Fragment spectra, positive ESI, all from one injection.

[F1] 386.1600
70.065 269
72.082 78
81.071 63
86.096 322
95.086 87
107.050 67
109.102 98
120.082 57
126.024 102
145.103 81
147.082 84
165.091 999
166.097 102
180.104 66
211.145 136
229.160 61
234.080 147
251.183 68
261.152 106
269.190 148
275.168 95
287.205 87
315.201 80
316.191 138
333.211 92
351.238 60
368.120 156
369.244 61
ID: Ion C18H28NO6S+, likely [M+H]+ of C18H27NO6S; structure open. A better scan would help confirm this. Estimated probability 0.71. RT 3.1 min.
Peak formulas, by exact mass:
- m/z 70.065 C4H8N+
- m/z 72.082 C4H10N+
- m/z 81.071 C6H9+
- m/z 86.096 C5H12N+
- m/z 95.086 C7H11+
- m/z 107.050 C7H7O+
- m/z 109.102 C8H13+
- m/z 165.091 C10H13O2+
- m/z 180.104 C7H18NO2S+
- m/z 229.160 C13H25OS+
- m/z 234.080 C9H16NO4S+
- m/z 251.183 C16H27S+
- m/z 261.152 C13H25O3S+
Chance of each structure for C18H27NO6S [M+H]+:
- alpha-CEHC taurine, Cc1c(C)c2c(c(C)c1O)CCC(C)(CCC(=O)NCCS(=O)(=O)O)O2, p=38%
- not listed, p=62%

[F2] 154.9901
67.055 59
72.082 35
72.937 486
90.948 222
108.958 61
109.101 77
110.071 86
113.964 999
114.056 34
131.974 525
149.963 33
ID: Reads as inorganic or metal-containing ion. Estimated probability 0.80. RT 3.1 min.

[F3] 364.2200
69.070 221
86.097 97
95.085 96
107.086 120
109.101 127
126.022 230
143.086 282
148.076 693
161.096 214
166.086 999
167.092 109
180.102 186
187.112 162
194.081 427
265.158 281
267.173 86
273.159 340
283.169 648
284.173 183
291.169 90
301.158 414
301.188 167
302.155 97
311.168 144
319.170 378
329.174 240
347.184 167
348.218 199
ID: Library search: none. No formula scored well. Neutral losses: C3H9NO2 to 273.159. Low-mass fragments fit 143.086 C11H11+, 109.101 C8H13+, 107.086 C8H11+, 95.085 C7H11+, 86.097 C5H12N+, 69.070 C5H9+. RT 3.1 min.

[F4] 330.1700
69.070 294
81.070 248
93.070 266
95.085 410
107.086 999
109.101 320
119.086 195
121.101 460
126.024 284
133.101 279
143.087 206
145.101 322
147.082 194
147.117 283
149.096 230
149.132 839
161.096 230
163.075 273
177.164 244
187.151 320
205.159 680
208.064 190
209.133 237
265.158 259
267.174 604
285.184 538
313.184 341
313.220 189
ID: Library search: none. Tentative formulas, best first: C19H24NO4+ 0.44. Low-mass fragments fit 149.132 C11H17+, 147.117 C11H15+, 145.101 C11H13+, 133.101 C10H13+, 121.101 C9H13+, 119.086 C9H11+, 109.101 C8H13+, 107.086 C8H11+, 95.085 C7H11+, 93.070 C7H9+, 81.070 C6H9+, 69.070 C5H9+. RT 3.1 min.

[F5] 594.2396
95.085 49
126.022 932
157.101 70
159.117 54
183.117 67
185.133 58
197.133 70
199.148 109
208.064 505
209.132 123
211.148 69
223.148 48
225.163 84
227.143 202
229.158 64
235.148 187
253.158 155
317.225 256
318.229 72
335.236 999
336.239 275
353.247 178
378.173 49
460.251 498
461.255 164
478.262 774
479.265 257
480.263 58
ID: Ion C26H44NO10S2+, likely [M+H]+ of C26H43NO10S2; structure open. Likely class: Steroids and steroid derivatives. Estimated probability 0.75. RT 3.1 min.
Peak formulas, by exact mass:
- m/z 95.085 C7H11+
- m/z 126.022 C2H8NO3S+
- m/z 157.101 C12H13+
- m/z 159.117 C12H15+
- m/z 183.117 C14H15+
- m/z 185.133 C14H17+
- m/z 197.133 C15H17+
- m/z 199.148 C15H19+
- m/z 208.064 C7H14NO4S+
- m/z 209.132 C16H17+
- m/z 211.148 C16H19+
- m/z 223.148 C17H19+
- m/z 225.163 C17H21+
- m/z 227.143 C16H19O+
- m/z 229.158 C16H21O+
- m/z 235.148 C18H19+
- m/z 253.158 C18H21O+
- m/z 317.225 C24H29+
- m/z 335.236 C24H31O+
- m/z 353.247 C24H33O2+
- m/z 378.173 C20H28NO4S+
- m/z 460.251 C22H38NO9+
- m/z 478.262 C22H40NO10+
- m/z 480.263 C22H42NO8S+

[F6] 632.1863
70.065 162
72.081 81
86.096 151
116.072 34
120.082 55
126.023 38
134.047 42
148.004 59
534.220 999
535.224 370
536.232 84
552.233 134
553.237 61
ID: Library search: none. No formula scored well. Neutral losses: SO3 to 552.233. Low-mass fragments fit 86.096 C5H12N+, 72.081 C4H10N+, 70.065 C4H8N+. RT 3.1 min.

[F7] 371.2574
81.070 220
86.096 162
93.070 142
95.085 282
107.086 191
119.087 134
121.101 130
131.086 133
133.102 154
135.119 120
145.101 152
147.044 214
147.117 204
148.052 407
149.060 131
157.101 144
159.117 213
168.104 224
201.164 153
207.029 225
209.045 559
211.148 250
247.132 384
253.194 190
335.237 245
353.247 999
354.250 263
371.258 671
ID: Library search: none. No formula scored well. Neutral losses: H2O to 353.247, 2 H2O to 335.237. Low-mass fragments fit 159.117 C12H15+, 157.101 C12H13+, 147.117 C11H15+, 145.101 C11H13+, 133.102 C10H13+, 131.086 C10H11+, 121.101 C9H13+, 107.086 C8H11+, 95.085 C7H11+, 93.070 C7H9+, 86.096 C5H12N+, 81.070 C6H9+. RT 3.1 min.

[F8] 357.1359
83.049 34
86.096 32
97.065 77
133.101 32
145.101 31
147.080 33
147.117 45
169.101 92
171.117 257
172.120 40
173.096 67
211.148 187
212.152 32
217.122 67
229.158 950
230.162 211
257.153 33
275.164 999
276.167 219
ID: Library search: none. No formula scored well. Low-mass fragments fit 171.117 C13H15+, 169.101 C13H13+. RT 3.1 min.

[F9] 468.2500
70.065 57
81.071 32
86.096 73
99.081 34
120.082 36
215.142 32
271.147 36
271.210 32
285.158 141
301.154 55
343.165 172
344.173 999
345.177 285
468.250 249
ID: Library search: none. No formula scored well. Low-mass fragments fit 86.096 C5H12N+, 70.065 C4H8N+. RT 3.1 min.

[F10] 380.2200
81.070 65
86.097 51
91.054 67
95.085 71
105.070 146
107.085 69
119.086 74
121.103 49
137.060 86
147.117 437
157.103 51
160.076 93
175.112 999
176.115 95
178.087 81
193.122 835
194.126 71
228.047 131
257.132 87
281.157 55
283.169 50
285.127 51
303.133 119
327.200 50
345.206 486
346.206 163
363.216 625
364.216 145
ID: Ion formula probably C19H30N3O5+. A better scan would help confirm this. Estimated probability 0.64. RT 3.1 min.
Peak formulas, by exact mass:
- m/z 81.070 C6H9+
- m/z 86.097 C5H12N+
- m/z 91.054 C7H7+
- m/z 95.085 C7H11+
- m/z 105.070 C8H9+
- m/z 107.085 C8H11+
- m/z 119.086 C9H11+
- m/z 137.060 C8H9O2+
- m/z 147.117 C11H15+
- m/z 160.076 C10H10NO+
- m/z 175.112 C12H15O+
- m/z 178.087 C10H12NO2+
- m/z 193.122 C12H17O2+
- m/z 303.133 C16H19N2O4+
- m/z 345.206 C19H27N3O3+•
- m/z 363.216 C19H29N3O4+•

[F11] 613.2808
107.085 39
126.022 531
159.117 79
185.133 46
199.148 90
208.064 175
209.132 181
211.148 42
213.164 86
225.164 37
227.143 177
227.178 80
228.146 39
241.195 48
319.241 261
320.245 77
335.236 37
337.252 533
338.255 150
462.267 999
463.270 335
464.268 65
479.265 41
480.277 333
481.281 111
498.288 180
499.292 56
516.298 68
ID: Tentatively 3-Sulfocholyltaurine, CC(CCC(=O)NCCS(=O)(=O)O)C1CCC2C3C(O)CC4CC(OS(=O)(=O)O)CCC4(C)C3CC(O)C12C or a related isomer (C26H45NO10S2, [M+NH4]+). Estimated probability 0.52. RT 3.1 min.
Peak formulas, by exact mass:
- m/z 126.022 C2H8NO3S+
- m/z 159.117 C12H15+
- m/z 185.133 C14H17+
- m/z 199.148 C15H19+
- m/z 208.064 C7H14NO4S+
- m/z 211.148 C16H19+
- m/z 213.164 C16H21+
- m/z 227.143 C16H19O+
- m/z 227.178 C17H23+
- m/z 241.195 C18H25+
- m/z 462.267 C22H40NO9+
- m/z 464.268 C22H42NO7S+
- m/z 479.265 C23H43O8S+
- m/z 480.277 C22H42NO10+
- m/z 498.288 C23H48NO6S2+
- m/z 516.298 C26H46NO7S+
Chance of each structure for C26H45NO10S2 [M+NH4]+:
- 3-Sulfocholyltaurine, CC(CCC(=O)NCCS(=O)(=O)O)C1CCC2C3C(O)CC4CC(OS(=O)(=O)O)CCC4(C)C3CC(O)C12C, p=28%
- CC(CCC(=O)NCCS(=O)(=O)O)C1CCC2C3C(OS(=O)(=O)O)CC4CC(O)CCC4(C)C3CC(O)C12C, p=14%
- CC(CCC(=O)NCCS(=O)(=O)O)C1CCC2C3C(O)CC4CC(O)CCC4(C)C3CC(OS(=O)(=O)O)C12C (in silico), p=3%
- not listed, p=55%

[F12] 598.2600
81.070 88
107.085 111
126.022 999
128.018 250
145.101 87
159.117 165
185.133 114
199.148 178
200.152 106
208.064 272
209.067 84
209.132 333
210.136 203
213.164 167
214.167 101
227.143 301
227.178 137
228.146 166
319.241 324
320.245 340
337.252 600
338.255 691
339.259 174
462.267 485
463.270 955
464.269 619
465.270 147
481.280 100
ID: Tentatively 3-Sulfocholyltaurine, CC(CCC(=O)NCCS(=O)(=O)O)C1CCC2C3C(O)CC4CC(OS(=O)(=O)O)CCC4(C)C3CC(O)C12C or a related isomer (C26H45NO10S2, [M+H]+). Likely class: Steroids and steroid derivatives. What was isolated is the M+2 isotope of that ion. Estimated probability 0.51. RT 3.2 min.

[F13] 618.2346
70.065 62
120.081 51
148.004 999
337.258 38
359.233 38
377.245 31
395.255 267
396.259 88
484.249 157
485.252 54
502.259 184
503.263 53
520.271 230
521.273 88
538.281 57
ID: Tentatively 3-Sulfocholyltaurine, CC(CCC(=O)NCCS(=O)(=O)O)C1CCC2C3C(O)CC4CC(OS(=O)(=O)O)CCC4(C)C3CC(O)C12C or a related isomer (C26H45NO10S2, [M+Na]+). Estimated probability 0.52. RT 3.2 min.
Peak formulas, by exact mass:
- m/z 70.065 C4H8N+
- m/z 120.081 C8H10N+
- m/z 520.271 C26H43NNaO6S+
- m/z 538.281 C26H45NNaO7S+
Chance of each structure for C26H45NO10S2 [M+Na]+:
- 3-Sulfocholyltaurine, CC(CCC(=O)NCCS(=O)(=O)O)C1CCC2C3C(O)CC4CC(OS(=O)(=O)O)CCC4(C)C3CC(O)C12C, p=14%
- CC(CCC(=O)NCCS(=O)(=O)O)C1CCC2C3C(OS(=O)(=O)O)CC4CC(O)CCC4(C)C3CC(O)C12C, p=9%
- CC(CCC(=O)NCCS(=O)(=O)O)C1CCC2C3C(OS(=O)(=O)O)C(O)C4CC(O)CCC4(C)C3CCC12C, p=7%
- not listed, p=70%

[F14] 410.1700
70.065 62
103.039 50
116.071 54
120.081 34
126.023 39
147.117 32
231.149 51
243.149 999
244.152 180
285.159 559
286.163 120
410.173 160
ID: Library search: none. No formula scored well. Low-mass fragments fit 116.071 C5H10NO2+, 70.065 C4H8N+. RT 3.2 min.

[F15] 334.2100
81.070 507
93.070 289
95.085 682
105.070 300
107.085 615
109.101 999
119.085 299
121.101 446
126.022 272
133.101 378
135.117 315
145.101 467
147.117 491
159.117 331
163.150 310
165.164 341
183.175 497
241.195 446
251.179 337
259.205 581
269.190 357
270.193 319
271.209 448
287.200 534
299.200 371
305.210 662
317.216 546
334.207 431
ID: Ion formula probably C20H29O4+. What was isolated is the M+1 isotope of that ion. Estimated probability 0.90. RT 3.2 min.

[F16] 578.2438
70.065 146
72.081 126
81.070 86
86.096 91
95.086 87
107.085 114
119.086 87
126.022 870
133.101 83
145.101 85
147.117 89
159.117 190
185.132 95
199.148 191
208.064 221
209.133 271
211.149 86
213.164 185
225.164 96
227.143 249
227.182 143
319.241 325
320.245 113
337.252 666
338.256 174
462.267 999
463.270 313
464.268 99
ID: Tentatively 3-Sulfocholyltaurine, CC(CCC(=O)NCCS(=O)(=O)O)C1CCC2C3C(O)CC4CC(OS(=O)(=O)O)CCC4(C)C3CC(O)C12C or a related isomer (C26H45NO10S2, [M+H-H2O]+). Estimated probability 0.52. RT 3.2 min.
Peak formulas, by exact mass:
- m/z 70.065 C4H8N+
- m/z 72.081 C4H10N+
- m/z 81.070 C6H9+
- m/z 86.096 C5H12N+
- m/z 95.086 C7H11+
- m/z 107.085 C8H11+
- m/z 119.086 C9H11+
- m/z 126.022 C2H8NO3S+
- m/z 133.101 C10H13+
- m/z 145.101 C11H13+
- m/z 147.117 C11H15+
- m/z 159.117 C12H15+
- m/z 185.132 C14H17+
- m/z 199.148 C15H19+
- m/z 208.064 C7H14NO4S+
- m/z 209.133 C16H17+
- m/z 211.149 C16H19+
- m/z 213.164 C16H21+
- m/z 225.164 C17H21+
- m/z 227.143 C16H19O+
- m/z 227.182 C14H27S+
- m/z 319.241 C24H31+
- m/z 337.252 C24H33O+
- m/z 462.267 C22H40NO9+
- m/z 464.268 C22H42NO7S+
Chance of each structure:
- 3-Sulfocholyltaurine, CC(CCC(=O)NCCS(=O)(=O)O)C1CCC2C3C(O)CC4CC(OS(=O)(=O)O)CCC4(C)C3CC(O)C12C as [M+H-H2O]+, p=20%
- CC(CCC(=O)NCCS(=O)(=O)O)C1CCC2C3C(OS(=O)(=O)O)CC4CC(O)CCC4(C)C3CC(O)C12C as [M+H-H2O]+, p=7%
- CC(CCC(=O)NCCS(=O)(=O)O)C1CCC2C3C(O)C=C4CC(OS(=O)(=O)O)CCC4(C)C3CCC12C as [M+H]+, p=6%
- not listed, p=67%

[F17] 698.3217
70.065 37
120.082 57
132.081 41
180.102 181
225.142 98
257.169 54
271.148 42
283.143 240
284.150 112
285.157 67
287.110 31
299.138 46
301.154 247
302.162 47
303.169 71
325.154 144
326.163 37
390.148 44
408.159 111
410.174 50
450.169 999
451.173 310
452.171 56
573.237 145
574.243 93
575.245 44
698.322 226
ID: Ion C35H48N5O8S+, likely [M+H]+ of C35H47N5O8S; structure open. Estimated probability 0.85. RT 3.2 min.
Peak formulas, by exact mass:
- m/z 132.081 C9H10N+
- m/z 180.102 C10H14NO2+
- m/z 225.142 C12H21N2S+
- m/z 257.169 C13H25N2OS+
- m/z 302.162 C15H20N5O2+
- m/z 408.159 C19H26N3O5S+
- m/z 573.237 C28H37N4O7S+
- m/z 698.322 C35H48N5O8S+ precursor

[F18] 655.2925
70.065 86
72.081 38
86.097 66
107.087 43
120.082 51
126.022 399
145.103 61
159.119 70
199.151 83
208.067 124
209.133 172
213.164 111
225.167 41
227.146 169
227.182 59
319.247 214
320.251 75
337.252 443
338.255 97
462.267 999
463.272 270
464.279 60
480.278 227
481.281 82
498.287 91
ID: Ion C28H51N2O11S2+, likely [M+NH4]+ of C28H47NO11S2; structure open. Likely class: Steroids and steroid derivatives. Estimated probability 0.75. RT 3.2 min.
Peak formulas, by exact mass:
- m/z 70.065 C4H8N+
- m/z 86.097 C5H12N+
- m/z 107.087 C8H11+
- m/z 126.022 C2H8NO3S+
- m/z 199.151 C12H23S+
- m/z 208.067 C10H12N2OS+•
- m/z 213.164 C16H21+
- m/z 225.167 C14H25S+
- m/z 227.146 C13H23OS+
- m/z 227.182 C14H27S+
- m/z 498.287 C26H44NO6S+

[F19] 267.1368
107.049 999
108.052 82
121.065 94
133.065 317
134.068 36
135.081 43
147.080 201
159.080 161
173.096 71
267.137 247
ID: Ion C18H19O2+, likely [M+H]+ of C18H18O2; structure open. Estimated probability 0.78. RT 3.3 min.
Peak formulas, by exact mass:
- m/z 107.049 C7H7O+
- m/z 121.065 C8H9O+
- m/z 133.065 C9H9O+
- m/z 135.081 C9H11O+
- m/z 147.080 C10H11O+
- m/z 159.080 C11H11O+
- m/z 173.096 C12H13O+
- m/z 267.137 C18H19O2+ precursor
Chance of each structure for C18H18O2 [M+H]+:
- 4b,5,6,10b,11,12-hexahydrochrysene-2,8-diol, Oc1ccc2c(c1)CCC1c3ccc(O)cc3CCC21, p=8%
- Oc1ccc2c(c1)CCC1(C2)Cc2ccc(O)cc2C1, p=5%
- Oc1ccc2c(c1)CC1(CC2)Cc2ccc(O)cc2C1, p=4%
- not listed, p=83%

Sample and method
Species: Mus musculus
Mass spectrometer: Q Exactive
Method: RPLC positive mode Q Exactive
Medium: high-fat diet
Genotype: Ldlr knockout
Material: feces
Treatment: air (control)
Time: age 13.5 weeks
Health: healthy
Study: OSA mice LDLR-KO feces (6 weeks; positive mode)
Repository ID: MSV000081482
